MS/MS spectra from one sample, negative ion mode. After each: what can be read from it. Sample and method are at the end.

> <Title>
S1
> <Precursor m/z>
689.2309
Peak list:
[59.014]=4
[72.993]=6 = C2HO3-
[89.024]=3
[96.960]=3
[123.045]=7 = C7H7O2-
[133.015]=3
[134.037]=3
[149.061]=5 = C9H9O2-
[150.032]=2
[153.056]=7 = C8H9O3-
[165.055]=9 = C9H9O3-
[178.027]=9
[179.035]=3
[193.051]=42 = C10H9O4-
[197.046]=7 = C9H9O5-
[211.061]=100 = C10H11O5-
[315.108]=3
[359.098]=2
[373.114]=86 = C16H21O10-
ID: Best ion formula, uncertain: C30H41O18-. Estimated probability 0.64. Energy setting: 27.5.

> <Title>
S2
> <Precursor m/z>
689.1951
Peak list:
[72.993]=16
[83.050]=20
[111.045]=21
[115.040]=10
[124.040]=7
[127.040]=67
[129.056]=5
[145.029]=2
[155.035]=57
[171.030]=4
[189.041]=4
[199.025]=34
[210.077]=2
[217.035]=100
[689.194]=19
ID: Fragments with one fitting formula: 155.035 C7H7O4-, 127.040 C6H7O3-, 124.040 C6H6NO2-, 115.040 C5H7O3-, 111.045 C6H7O2-, 83.050 C5H7O-, 72.993 C2HO3-. Formula candidates: C30H33N4O15-, score 0.34. Energy setting: 27.5.

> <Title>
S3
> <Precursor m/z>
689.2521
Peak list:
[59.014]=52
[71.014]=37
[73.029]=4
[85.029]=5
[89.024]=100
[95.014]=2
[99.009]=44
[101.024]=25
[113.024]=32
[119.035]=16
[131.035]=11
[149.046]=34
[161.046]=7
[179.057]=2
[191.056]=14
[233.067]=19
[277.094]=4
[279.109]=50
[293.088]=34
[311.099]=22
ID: Formula candidates: C27H45O20-, score 0.83. Under C27H45O20-: assigned ions: 311.099 C11H19O10-, 293.088 C11H17O9-, 279.109 C11H19O8-, 233.067 C9H13O7-, 191.056 C7H11O6-, 161.046 C6H9O5-, 149.046 C5H9O5-, 131.035 C5H7O4-, 119.035 C4H7O4-, 113.024 C5H5O3-, 101.024 C4H5O3-, 99.009 C4H3O3-, 89.024 C3H5O3-, 85.029 C4H5O2-, 73.029 C3H5O2-, 71.014 C3H3O2-, 59.014 C2H3O2-. Energy setting: 27.5.

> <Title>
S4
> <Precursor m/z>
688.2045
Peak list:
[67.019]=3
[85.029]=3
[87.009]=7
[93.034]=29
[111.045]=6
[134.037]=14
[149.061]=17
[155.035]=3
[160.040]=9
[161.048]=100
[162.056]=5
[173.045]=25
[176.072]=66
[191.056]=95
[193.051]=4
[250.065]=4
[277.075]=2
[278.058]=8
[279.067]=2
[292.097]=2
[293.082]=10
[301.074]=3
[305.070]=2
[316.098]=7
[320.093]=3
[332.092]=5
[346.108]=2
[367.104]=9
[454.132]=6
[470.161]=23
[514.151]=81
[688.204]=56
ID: Formula candidates: C36H34NO13-, score 0.57. If right, neutral C36H35NO13, [M-H]-. Under C36H34NO13-: peaks explained: 514.151 C29H24NO8-, 470.161 C28H24NO6-, 367.104 C17H19O9-, 332.092 C20H14NO4-, 316.098 C20H14NO3-, 293.082 C18H13O4-, 191.056 C7H11O6-, 176.072 C10H10NO2-, 173.045 C7H9O5-, 162.056 C9H8NO2-, 160.040 C9H6NO2-, 149.061 C9H9O2-, 111.045 C6H7O2-, 93.034 C6H5O-, 87.009 C3H3O3-. Energy setting: 27.5.

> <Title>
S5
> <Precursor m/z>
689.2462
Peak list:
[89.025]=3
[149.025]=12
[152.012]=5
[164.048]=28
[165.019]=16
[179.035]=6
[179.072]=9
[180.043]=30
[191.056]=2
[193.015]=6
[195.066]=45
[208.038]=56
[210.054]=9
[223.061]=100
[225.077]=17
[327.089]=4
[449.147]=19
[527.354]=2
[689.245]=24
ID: Formula candidates: C34H41O15-, score 0.77. If right, neutral C34H42O15, [M-H]-. Under C34H41O15-: fragment formulas: 449.147 C22H25O10-, 327.089 C18H15O6-, 225.077 C11H13O5-, 223.061 C11H11O5-, 195.066 C10H11O4-, 193.015 C9H5O5-, 179.072 C10H11O3-, 179.035 C9H7O4-, 165.019 C8H5O4-, 149.025 C8H5O3-. Energy setting: 27.5.

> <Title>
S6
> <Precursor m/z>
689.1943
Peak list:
[72.993]=30 = C2HO3-
[123.045]=8 = C7H7O2-
[135.045]=10 = C8H7O2-
[179.035]=38 = C9H7O4-
[197.046]=100 = C9H9O5-
[359.099]=81 = C15H19O10-
ID: Best ion formula, uncertain: C29H37O19-. Estimated probability 0.80. Energy setting: 27.5.

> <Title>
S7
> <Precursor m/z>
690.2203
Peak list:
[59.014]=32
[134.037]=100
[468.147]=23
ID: Fragments with one fitting formula: 59.014 C2H3O2-. Formula candidates: C36H36NO13-, score 0.29. Energy setting: 27.5.

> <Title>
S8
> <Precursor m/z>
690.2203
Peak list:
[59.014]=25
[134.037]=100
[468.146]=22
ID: Fragments with one fitting formula: 59.014 C2H3O2-. Formula candidates: C36H36NO13-, score 0.26. Energy setting: 27.5.

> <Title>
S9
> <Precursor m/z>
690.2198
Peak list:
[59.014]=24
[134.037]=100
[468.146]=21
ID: Formula candidates: C36H36NO13-, score 0.54. Under C36H36NO13-: fragment formulas: 468.146 C28H22NO6-, 59.014 C2H3O2-. Energy setting: 27.5.

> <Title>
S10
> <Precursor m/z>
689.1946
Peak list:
[108.022]=23 = C6H4O2-•
[109.030]=17 = C6H5O2-
[151.040]=2
[152.012]=55 = C7H4O4-•
[153.019]=35 = C7H5O4-
[165.019]=2
[315.073]=100 = C13H15O9-
ID: Ion C29H37O19-, likely [M-H]- of C29H38O19; structure open. Estimated probability 0.72. Energy setting: 27.5.

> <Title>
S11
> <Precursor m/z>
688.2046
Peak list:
[93.034]=12 = C6H5O-
[111.045]=4
[135.045]=34 = C8H7O2-
[137.025]=6 = C7H5O3-
[155.035]=5 = C7H7O4-
[161.024]=3
[161.049]=5
[173.046]=100 = C7H9O5-
[176.072]=4
[179.035]=67 = C9H7O4-
[191.056]=53 = C7H11O6-
[353.088]=91 = C16H17O9-
[514.147]=2
[688.205]=6 = C36H34NO13- (precursor)
ID: Best ion formula, uncertain: C36H34NO13-. Estimated probability 0.53. Energy setting: 27.5.
Structure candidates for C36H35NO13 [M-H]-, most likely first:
- CNC(=O)C1(O)CC(OC(=O)C=Cc2ccc(C)c(O)c2)C(OC(=O)C=Cc2ccc(O)c(O)c2)C(OC(=O)C=Cc2ccc(O)c(O)c2)C1 (26%)
- something else (74%)

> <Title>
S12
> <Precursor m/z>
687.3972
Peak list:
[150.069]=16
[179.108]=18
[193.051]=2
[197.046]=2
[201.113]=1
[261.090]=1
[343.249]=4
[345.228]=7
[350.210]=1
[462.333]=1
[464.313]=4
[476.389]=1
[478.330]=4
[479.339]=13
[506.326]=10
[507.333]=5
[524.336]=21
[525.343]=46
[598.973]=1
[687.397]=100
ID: Mass differences fit C6H10O5 to 525.343, C6H12O6 to 507.333. Formula candidates: C35H59O13-, score 0.75; C34H60N2O10P-, score 0.11. Under C35H59O13-: assigned ions: 525.343 C29H49O8-, 507.333 C29H47O7-, 479.339 C28H47O6-, 345.228 C18H33O6-, 343.249 C19H35O5-, 197.046 C9H9O5-, 179.108 C11H15O2-. Energy setting: 27.5.

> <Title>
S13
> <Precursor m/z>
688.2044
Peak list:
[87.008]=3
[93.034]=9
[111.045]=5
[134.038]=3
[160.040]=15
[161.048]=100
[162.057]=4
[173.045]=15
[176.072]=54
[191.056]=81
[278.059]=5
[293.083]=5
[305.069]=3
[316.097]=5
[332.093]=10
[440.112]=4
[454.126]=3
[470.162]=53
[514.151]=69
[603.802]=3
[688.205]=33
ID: Formula candidates: C36H34NO13-, score 0.52. If right, neutral C36H35NO13, [M-H]-. Under C36H34NO13-: fragments: 514.151 C29H24NO8-, 470.162 C28H24NO6-, 332.093 C20H14NO4-, 316.097 C20H14NO3-, 293.083 C18H13O4-, 191.056 C7H11O6-, 176.072 C10H10NO2-, 173.045 C7H9O5-, 160.040 C9H6NO2-, 111.045 C6H7O2-, 93.034 C6H5O-. Energy setting: 27.5.

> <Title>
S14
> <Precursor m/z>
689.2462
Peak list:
[59.014]=24 = C2H3O2-
[71.014]=16 = C3H3O2-
[73.029]=4 = C3H5O2-
[85.029]=4 = C4H5O2-
[89.024]=21 = C3H5O3-
[101.025]=24 = C4H5O3-
[113.024]=16 = C5H5O3-
[119.035]=9 = C4H7O4-
[120.013]=52
[121.016]=4
[123.045]=49 = C7H7O2-
[135.045]=61 = C8H7O2-
[150.032]=18 = C8H6O3-•
[153.056]=74 = C8H9O3-
[161.024]=11 = C9H5O3-
[164.048]=16 = C9H8O3-•
[165.056]=26 = C9H9O3-
[179.072]=6 = C10H11O3-
[181.051]=3 = C9H9O4-
[195.066]=25 = C10H11O4-
[205.051]=5 = C11H9O4-
[209.081]=4 = C11H13O4-
[223.060]=6 = C11H11O5-
[237.077]=11 = C12H13O5-
[297.098]=5 = C14H17O7-
[311.093]=10 = C18H15O5-
[315.109]=17 = C14H19O8-
[343.119]=40 = C19H19O6-
[391.140]=4 = C20H23O8-
[433.149]=4
[535.184]=22 = C26H31O12- (loss of C8H10O3)
[547.183]=10 = C27H31O12- (loss of C7H10O3)
[641.223]=20 = C33H37O13- (loss of CH4O2)
[653.224]=4 = C34H37O13- (loss of 2 H2O)
[671.234]=30 = C34H39O14- (loss of H2O)
[689.245]=100 = C34H41O15- (precursor)
ID: Best ion formula, uncertain: C34H41O15-. Estimated probability 0.80. Energy setting: 27.5.

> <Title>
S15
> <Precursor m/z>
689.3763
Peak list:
[59.014]=16 = C2H3O2-
[71.014]=25 = C3H3O2-
[73.029]=11 = C3H5O2-
[83.014]=5 = C4H3O2-
[85.029]=12 = C4H5O2-
[89.024]=10 = C3H5O3-
[99.009]=3
[101.024]=29 = C4H5O3-
[113.024]=19 = C5H5O3-
[143.035]=2
[161.046]=9 = C6H9O5-
[629.355]=100 = C32H53O12- (loss of C2H4O2)
ID: Best ion formula, uncertain: C34H57O14-. Estimated probability 0.63. Energy setting: 27.5.

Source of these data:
Species named by the depositors: Coptis chinensis
Mass spectrometer: Q Exactive
Project: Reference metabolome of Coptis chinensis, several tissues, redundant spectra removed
